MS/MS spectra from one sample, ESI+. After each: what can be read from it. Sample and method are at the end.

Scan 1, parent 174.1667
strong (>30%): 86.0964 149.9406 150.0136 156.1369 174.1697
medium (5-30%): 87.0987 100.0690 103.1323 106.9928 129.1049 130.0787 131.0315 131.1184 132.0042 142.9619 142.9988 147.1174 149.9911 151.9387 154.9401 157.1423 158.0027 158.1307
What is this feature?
No confident formula. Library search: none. Eluted at 0.8 min.

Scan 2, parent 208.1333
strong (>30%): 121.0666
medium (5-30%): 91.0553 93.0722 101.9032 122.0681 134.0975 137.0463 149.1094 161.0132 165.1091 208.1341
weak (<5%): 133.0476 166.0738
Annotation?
Ion formula C12H18NO2+; adduct and structure open. This scan alone may not settle the call. Some main peaks are unassigned, so the spectrum may be mixed. Eluted at 0.8 min.

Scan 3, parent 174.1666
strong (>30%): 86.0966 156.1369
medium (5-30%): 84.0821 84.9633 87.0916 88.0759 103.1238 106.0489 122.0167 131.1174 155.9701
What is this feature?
No confident formula. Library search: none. Eluted at 0.8 min.

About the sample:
Organism: Homo sapiens
Instrument: maXis impact HD
Study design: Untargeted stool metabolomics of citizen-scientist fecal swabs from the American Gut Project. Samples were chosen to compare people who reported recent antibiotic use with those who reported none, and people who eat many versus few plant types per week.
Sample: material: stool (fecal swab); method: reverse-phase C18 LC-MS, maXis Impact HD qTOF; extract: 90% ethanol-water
Data set: American Gut Phase 1 - Metabolomics
Repository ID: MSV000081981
